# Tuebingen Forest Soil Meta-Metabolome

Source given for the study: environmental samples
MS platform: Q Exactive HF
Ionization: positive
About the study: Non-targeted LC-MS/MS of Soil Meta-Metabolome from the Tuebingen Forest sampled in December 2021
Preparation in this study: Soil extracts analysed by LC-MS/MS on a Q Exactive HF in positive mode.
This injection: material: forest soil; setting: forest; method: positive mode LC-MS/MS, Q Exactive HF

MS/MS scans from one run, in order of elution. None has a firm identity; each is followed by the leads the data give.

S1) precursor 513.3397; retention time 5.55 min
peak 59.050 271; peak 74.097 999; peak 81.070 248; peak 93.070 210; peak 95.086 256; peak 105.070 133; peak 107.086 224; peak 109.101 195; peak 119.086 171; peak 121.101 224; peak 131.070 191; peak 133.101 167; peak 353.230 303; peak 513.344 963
Low-mass fragments fit 131.070 C6H11O3+, 119.086 C9H11+, 109.101 C8H13+, 107.086 C8H11+, 105.070 C8H9+, 95.086 C7H11+, 93.070 C7H9+, 81.070 C6H9+, 74.097 C4H12N+. No formula scored well. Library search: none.

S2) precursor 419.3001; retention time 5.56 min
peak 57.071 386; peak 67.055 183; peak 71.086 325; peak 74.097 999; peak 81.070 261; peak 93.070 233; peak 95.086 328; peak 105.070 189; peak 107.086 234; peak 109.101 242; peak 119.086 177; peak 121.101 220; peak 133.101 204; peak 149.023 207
Low-mass fragments fit 149.023 C8H5O3+, 119.086 C9H11+, 109.101 C8H13+, 107.086 C8H11+, 105.070 C8H9+, 95.086 C7H11+, 93.070 C7H9+. Commonly read as 149.023 (phthalate), though other structures fit. No formula scored well. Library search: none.

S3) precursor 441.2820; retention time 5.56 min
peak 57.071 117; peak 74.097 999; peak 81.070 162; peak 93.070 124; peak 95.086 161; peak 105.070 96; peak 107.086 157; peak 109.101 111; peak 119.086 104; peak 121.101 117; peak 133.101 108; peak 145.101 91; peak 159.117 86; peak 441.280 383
Low-mass fragments fit 119.086 C9H11+, 109.101 C8H13+, 107.086 C8H11+, 105.070 C8H9+, 95.086 C7H11+, 93.070 C7H9+, 81.070 C6H9+. No formula scored well. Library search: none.

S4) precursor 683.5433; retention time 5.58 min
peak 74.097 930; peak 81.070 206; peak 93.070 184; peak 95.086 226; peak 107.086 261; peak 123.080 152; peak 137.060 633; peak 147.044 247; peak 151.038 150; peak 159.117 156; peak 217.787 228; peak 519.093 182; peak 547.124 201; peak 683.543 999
Low-mass fragments fit 123.080 C8H11O+, 107.086 C8H11+, 95.086 C7H11+, 93.070 C7H9+, 81.070 C6H9+. No formula scored well. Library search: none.

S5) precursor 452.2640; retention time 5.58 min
peak 57.071 101 "C4H9+"; peak 74.097 999 "C4H12N+"; peak 81.070 155 "C6H9+"; peak 93.070 102 "C7H9+"; peak 95.086 276 "C7H11+"; peak 107.086 123 "C8H11+"; peak 109.102 137 "C8H13+"; peak 119.086 103 "C9H11+"; peak 133.101 84; peak 147.044 118 "C9H7O2+"; peak 173.096 141 "C12H13O+"; peak 187.112 111 "C13H15O+"; peak 211.112 196 "C15H15O+"; peak 281.190 220
Best ion formula, uncertain: C24H38NO7+. Another ion of the same compound would help confirm this. Estimated probability 0.59.

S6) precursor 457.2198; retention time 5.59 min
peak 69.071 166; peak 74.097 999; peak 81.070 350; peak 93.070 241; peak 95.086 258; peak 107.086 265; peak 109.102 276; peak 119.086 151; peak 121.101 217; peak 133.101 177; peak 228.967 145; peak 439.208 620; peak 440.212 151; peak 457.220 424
Low-mass fragments fit 119.086 C9H11+, 109.102 C8H13+, 107.086 C8H11+, 95.086 C7H11+, 93.070 C7H9+, 81.070 C6H9+. No formula scored well. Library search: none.

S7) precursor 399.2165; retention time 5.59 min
peak 74.097 999; peak 81.070 217 "C6H9+"; peak 93.070 146 "C7H9+"; peak 95.086 506 "C7H11+"; peak 107.086 154 "C8H11+"; peak 109.102 169 "C8H13+"; peak 145.101 141; peak 157.101 121 "C12H13+"; peak 173.096 425 "C12H13O+"; peak 187.112 275 "C13H15O+"; peak 199.112 144 "C14H15O+"; peak 211.112 241 "C15H15O+ (C9H16O4 lost)"; peak 213.127 128 "C15H17O+ (C9H14O4 lost)"; peak 281.190 193 "C20H25O+ (C4H6O4 lost)"
Best ion formula, uncertain: C24H31O5+. Estimated probability 0.58.

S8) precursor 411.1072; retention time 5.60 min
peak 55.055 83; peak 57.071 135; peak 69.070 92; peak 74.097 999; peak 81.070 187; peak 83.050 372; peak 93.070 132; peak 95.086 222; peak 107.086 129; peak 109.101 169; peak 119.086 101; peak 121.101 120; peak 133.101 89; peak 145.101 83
Best ion formula, uncertain: C22H19O8+.

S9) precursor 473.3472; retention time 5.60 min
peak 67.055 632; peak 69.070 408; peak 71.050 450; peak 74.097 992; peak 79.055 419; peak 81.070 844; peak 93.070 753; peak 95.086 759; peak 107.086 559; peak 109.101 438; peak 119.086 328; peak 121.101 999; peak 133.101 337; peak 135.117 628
Low-mass fragments fit 119.086 C9H11+, 109.101 C8H13+, 107.086 C8H11+, 95.086 C7H11+, 93.070 C7H9+, 81.070 C6H9+. No formula scored well. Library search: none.

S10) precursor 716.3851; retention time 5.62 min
peak 74.097 881; peak 81.070 342 "C6H9+"; peak 83.050 414 "C5H7O+"; peak 93.070 416 "C7H9+"; peak 95.086 438 "C7H11+"; peak 107.086 410 "C8H11+"; peak 119.086 325 "C9H11+"; peak 121.101 309; peak 123.081 343 "C8H11O+"; peak 127.076 999 "C7H11O2+"; peak 133.101 330; peak 137.060 362 "C8H9O2+"; peak 145.101 419; peak 149.096 318 "C10H13O+"
Best ion formula, uncertain: C35H58NO14+. Estimated probability 0.54.

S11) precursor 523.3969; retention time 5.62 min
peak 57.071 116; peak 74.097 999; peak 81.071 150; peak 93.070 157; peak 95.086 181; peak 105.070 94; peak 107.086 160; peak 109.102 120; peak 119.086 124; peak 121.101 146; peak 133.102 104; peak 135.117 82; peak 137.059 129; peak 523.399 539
Low-mass fragments fit 119.086 C9H11+, 109.102 C8H13+, 107.086 C8H11+, 105.070 C8H9+, 95.086 C7H11+, 93.070 C7H9+. No formula scored well. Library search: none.

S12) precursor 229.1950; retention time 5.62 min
peak 81.070 361 "C6H9+ (C11H16 lost)"; peak 95.086 519 "C7H11+ (C10H14 lost)"; peak 105.070 388 "C8H9+ (C9H16 lost)"; peak 109.102 356 "C8H13+ (C9H12 lost)"; peak 119.086 312 "C9H11+ (C8H14 lost)"; peak 133.101 300; peak 145.101 271; peak 147.080 227; peak 147.117 638; peak 159.117 501; peak 171.117 326 "C13H15+ (C4H10 lost)"; peak 173.096 240; peak 173.132 383 "C13H17+ (C4H8 lost)"; peak 229.195 999 "C17H25+ (precursor)"
Best ion formula, uncertain: C17H25+. Estimated probability 0.74.

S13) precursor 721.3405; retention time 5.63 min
peak 74.097 477; peak 95.086 145 "C7H11+"; peak 107.086 164 "C8H11+"; peak 137.059 200 "C8H9O2+"; peak 513.282 292 "C28H42NaO7+"; peak 525.282 267 "C29H42NaO7+ (C6H12O7 lost)"; peak 531.292 329 "C28H44NaO8+ (C7H10O6 lost)"; peak 537.265 233; peak 543.292 319 "C29H44NaO8+ (C6H10O6 lost)"; peak 689.350 261; peak 691.330 564 "C34H52NaO13+ (CH2O lost)"; peak 703.329 999 "C35H52NaO13+ (H2O lost)"; peak 704.333 431; peak 705.341 487
Best ion formula, uncertain: C35H54NaO14+. Estimated probability 0.57.

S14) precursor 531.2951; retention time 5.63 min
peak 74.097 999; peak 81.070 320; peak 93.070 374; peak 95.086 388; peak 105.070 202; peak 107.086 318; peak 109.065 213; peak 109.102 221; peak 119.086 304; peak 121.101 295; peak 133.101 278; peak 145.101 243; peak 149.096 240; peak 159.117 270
Low-mass fragments fit 149.096 C10H13O+, 119.086 C9H11+, 109.102 C8H13+, 109.065 C7H9O+, 107.086 C8H11+, 105.070 C8H9+, 95.086 C7H11+, 93.070 C7H9+, 81.070 C6H9+. No formula scored well. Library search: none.

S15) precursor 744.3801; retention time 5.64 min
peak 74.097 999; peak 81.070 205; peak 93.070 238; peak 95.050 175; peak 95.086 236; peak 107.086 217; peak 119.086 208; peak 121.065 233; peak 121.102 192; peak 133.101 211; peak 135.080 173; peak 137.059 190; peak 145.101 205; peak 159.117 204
Low-mass fragments fit 121.065 C8H9O+, 119.086 C9H11+, 107.086 C8H11+, 95.086 C7H11+, 95.050 C6H7O+, 93.070 C7H9+. No formula scored well. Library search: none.

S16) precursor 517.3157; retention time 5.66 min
peak 67.055 149 "C5H7+"; peak 74.097 999; peak 81.070 309 "C6H9+"; peak 93.070 174 "C7H9+"; peak 95.086 312 "C7H11+"; peak 107.086 224 "C8H11+"; peak 109.101 174 "C8H13+"; peak 119.086 138 "C9H11+"; peak 121.101 176; peak 133.101 160; peak 137.060 197 "C8H9O2+"; peak 145.101 148; peak 147.117 143; peak 149.096 133 "C10H13O+"
Best ion formula, uncertain: C30H45O7+. Estimated probability 0.82.

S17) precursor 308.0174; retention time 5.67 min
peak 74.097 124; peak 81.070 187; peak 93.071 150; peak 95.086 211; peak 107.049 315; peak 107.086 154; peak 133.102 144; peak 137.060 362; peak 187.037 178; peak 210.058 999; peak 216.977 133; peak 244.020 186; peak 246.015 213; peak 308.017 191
Low-mass fragments fit 107.086 C8H11+, 107.049 C7H7O+, 95.086 C7H11+, 81.070 C6H9+, 74.097 C4H12N+. No formula scored well. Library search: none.

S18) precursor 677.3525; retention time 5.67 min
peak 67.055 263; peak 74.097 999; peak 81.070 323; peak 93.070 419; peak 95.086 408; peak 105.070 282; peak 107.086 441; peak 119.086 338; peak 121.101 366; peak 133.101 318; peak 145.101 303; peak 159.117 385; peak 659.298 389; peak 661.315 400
Low-mass fragments fit 119.086 C9H11+, 107.086 C8H11+, 105.070 C8H9+, 95.086 C7H11+, 93.070 C7H9+, 81.070 C6H9+, 67.055 C5H7+. No formula scored well. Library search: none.

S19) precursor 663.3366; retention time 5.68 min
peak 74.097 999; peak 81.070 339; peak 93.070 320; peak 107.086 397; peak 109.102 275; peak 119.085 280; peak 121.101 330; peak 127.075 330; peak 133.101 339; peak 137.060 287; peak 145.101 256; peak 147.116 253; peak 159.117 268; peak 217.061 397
Low-mass fragments fit 137.060 C8H9O2+, 127.075 C7H11O2+, 119.085 C9H11+, 107.086 C8H11+, 93.070 C7H9+, 81.070 C6H9+. No formula scored well. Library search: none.

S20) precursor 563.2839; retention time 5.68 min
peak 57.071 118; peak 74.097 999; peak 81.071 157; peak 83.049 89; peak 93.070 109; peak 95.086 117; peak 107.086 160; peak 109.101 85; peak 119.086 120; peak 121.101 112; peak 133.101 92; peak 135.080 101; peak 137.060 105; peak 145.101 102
Low-mass fragments fit 137.060 C8H9O2+, 135.080 C9H11O+, 119.086 C9H11+, 109.101 C8H13+, 107.086 C8H11+, 95.086 C7H11+, 93.070 C7H9+, 83.049 C5H7O+. No formula scored well. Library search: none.

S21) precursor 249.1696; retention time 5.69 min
peak 57.071 133 "C4H9+ (C8H16O5 lost)"; peak 59.050 501 "C3H7O+ (C9H18O4 lost)"; peak 69.071 124 "C5H9+ (C7H16O5 lost)"; peak 81.070 94 "C6H9+ (C6H16O5 lost)"; peak 85.102 582 "C6H13+ (C6H12O5 lost)"; peak 87.045 581 "C4H7O2+ (C8H18O3 lost)"; peak 89.060 309 "C4H9O2+ (C8H16O3 lost)"; peak 95.086 109 "C7H11+ (C5H14O5 lost)"; peak 103.039 999 "C4H7O3+ (C8H18O2 lost)"; peak 103.076 538 "C5H11O2+ (C7H14O3 lost)"; peak 107.085 100 "C8H11+ (C4H14O5 lost)"; peak 119.070 305 "C5H11O3+ (C7H14O2 lost)"; peak 195.117 140; peak 209.133 90
C12H25O5+; most likely C12H24O5 as [M+H]+. No structure assigned. Estimated probability 0.82.

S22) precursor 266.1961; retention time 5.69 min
peak 59.050 418 "C3H7O+"; peak 81.070 496 "C6H9+ (C6H19NO5 lost)"; peak 85.102 699 "C6H13+ (C6H15NO5 lost)"; peak 87.044 474 "C4H7O2+ (C8H21NO3 lost)"; peak 95.086 446 "C7H11+ (C5H17NO5 lost)"; peak 103.039 999 "C4H7O3+ (C8H21NO2 lost)"; peak 103.076 989 "C5H11O2+ (C7H17NO3 lost)"; peak 119.070 432 "C5H11O3+ (C7H17NO2 lost)"; peak 169.101 348; peak 180.174 465; peak 183.117 360; peak 197.134 390; peak 211.148 363; peak 225.128 385
Best ion formula, uncertain: C12H28NO5+. Estimated probability 0.58.

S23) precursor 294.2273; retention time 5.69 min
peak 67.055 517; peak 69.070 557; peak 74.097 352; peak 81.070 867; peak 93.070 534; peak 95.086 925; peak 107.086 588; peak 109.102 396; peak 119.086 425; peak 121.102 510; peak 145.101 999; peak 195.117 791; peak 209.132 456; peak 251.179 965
Low-mass fragments fit 95.086 C7H11+, 81.070 C6H9+, 74.097 C4H12N+. No formula scored well. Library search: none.

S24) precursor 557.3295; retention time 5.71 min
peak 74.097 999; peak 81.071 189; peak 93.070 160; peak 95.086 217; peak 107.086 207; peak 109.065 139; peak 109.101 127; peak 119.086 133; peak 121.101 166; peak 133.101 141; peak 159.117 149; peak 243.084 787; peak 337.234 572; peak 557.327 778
Low-mass fragments fit 119.086 C9H11+, 109.101 C8H13+, 109.065 C7H9O+, 107.086 C8H11+, 95.086 C7H11+, 93.070 C7H9+, 74.097 C4H12N+. No formula scored well. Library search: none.

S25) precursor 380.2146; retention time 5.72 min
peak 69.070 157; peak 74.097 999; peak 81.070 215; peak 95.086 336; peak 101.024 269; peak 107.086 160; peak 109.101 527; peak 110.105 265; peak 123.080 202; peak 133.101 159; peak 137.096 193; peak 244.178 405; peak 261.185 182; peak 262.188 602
C21H31O6+; most likely C21H30O6 as [M+H]+. No structure assigned. The selected precursor is its M+1 isotope peak. Estimated probability 0.75.

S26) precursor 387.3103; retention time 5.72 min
peak 57.071 377 "C4H9+"; peak 69.070 329 "C5H9+"; peak 74.097 999; peak 81.070 711 "C6H9+"; peak 93.070 468 "C7H9+"; peak 95.086 652 "C7H11+"; peak 105.070 360 "C8H9+"; peak 107.086 440 "C8H11+"; peak 109.101 363 "C8H13+"; peak 119.086 403 "C9H11+"; peak 121.101 552; peak 147.117 485; peak 149.096 460 "C10H13O+"; peak 175.112 592 "C12H15O+"
Best ion formula, uncertain: C22H43O5+. Estimated probability 0.70.

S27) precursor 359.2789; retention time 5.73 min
peak 57.071 311 "C4H9+"; peak 81.070 420 "C6H9+"; peak 93.070 276 "C7H9+"; peak 95.086 569 "C7H11+"; peak 107.086 272 "C8H11+"; peak 109.101 444 "C8H13+"; peak 119.086 304 "C9H11+"; peak 121.101 293; peak 133.065 350 "C9H9O+"; peak 133.101 369; peak 145.101 298; peak 147.080 712 "C10H11O+"; peak 173.096 481 "C12H13O+ (C8H26O4 lost)"; peak 243.174 999 "C17H23O+ (C3H16O4 lost)"
Best ion formula, uncertain: C20H39O5+. Estimated probability 0.85.

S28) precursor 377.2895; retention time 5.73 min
peak 57.071 468 "C4H9+"; peak 67.055 419 "C5H7+"; peak 69.071 311 "C5H9+"; peak 81.070 594 "C6H9+"; peak 83.086 380 "C6H11+"; peak 93.070 307 "C7H9+"; peak 95.086 638 "C7H11+"; peak 101.024 400 "C4H5O3+"; peak 109.101 999 "C8H13+"; peak 123.081 312 "C8H11O+"; peak 137.096 335 "C9H13O+"; peak 243.174 600; peak 261.185 918 "C17H25O2+ (C3H16O4 lost)"; peak 305.248 295 "C20H33O2+ (H8O4 lost)"
C20H41O6+; most likely C20H40O6 as [M+H]+. No structure assigned. Estimated probability 0.77.

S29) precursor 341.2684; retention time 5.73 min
peak 57.071 999 "C4H9+"; peak 67.055 548 "C5H7+"; peak 69.070 289 "C5H9+"; peak 71.086 451 "C5H11+"; peak 81.070 779 "C6H9+"; peak 83.086 489 "C6H11+"; peak 93.070 368 "C7H9+"; peak 95.086 611 "C7H11+"; peak 107.086 301 "C8H11+"; peak 109.101 367 "C8H13+"; peak 121.101 377; peak 137.060 536 "C8H9O2+"; peak 169.159 367 "C11H21O+ (C9H16O3 lost)"; peak 305.247 408 "C20H33O2+ (2 H2O lost)"
A weak lead: FA 20:2;O2, C20H36O4, [M+H]+. Estimated probability 0.50.
